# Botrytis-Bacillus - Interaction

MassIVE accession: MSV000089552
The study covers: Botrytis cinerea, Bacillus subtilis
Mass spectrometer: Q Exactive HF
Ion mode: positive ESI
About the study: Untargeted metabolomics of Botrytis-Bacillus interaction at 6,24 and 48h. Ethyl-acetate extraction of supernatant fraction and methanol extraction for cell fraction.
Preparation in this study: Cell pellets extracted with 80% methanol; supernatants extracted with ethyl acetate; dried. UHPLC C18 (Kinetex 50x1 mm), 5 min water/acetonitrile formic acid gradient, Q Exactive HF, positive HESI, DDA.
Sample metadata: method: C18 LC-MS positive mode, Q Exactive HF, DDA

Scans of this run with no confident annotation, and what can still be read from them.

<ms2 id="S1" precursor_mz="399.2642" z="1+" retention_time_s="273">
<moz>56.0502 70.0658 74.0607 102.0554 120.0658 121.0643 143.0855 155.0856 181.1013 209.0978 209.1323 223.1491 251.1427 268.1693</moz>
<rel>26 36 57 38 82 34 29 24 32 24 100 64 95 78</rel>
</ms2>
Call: Ion formula probably C24H35N2O3+. This ion alone may not settle the call.
Assigned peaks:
  268.1693: C18H22NO+
  251.1427: C18H19O+
  223.1491: C17H19+
  209.1323: C16H17+
  181.1013: C14H13+
  155.0856: C12H11+
  143.0855: C11H11+
  121.0643: C8H9O+
  120.0658: C4H10NO3+
  102.0554: C4H8NO2+
  74.0607: C3H8NO+
  70.0658: C4H8N+
  56.0502: C3H6N+

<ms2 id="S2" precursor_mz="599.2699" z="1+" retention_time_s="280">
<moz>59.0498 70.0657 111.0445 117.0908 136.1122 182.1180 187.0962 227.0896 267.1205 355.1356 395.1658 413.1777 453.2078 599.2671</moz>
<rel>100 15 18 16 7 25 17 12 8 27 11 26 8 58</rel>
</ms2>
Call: Fragments with one fitting formula: 136.1122 C9H14N+, 117.0908 C6H13O2+, 111.0445 C6H7O2+, 70.0657 C4H8N+.

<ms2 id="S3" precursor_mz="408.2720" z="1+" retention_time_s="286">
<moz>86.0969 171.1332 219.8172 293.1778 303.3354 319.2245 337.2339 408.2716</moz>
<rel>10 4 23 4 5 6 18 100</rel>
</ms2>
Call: The ion is C21H39NNaO5+. This ion alone may not settle the call.
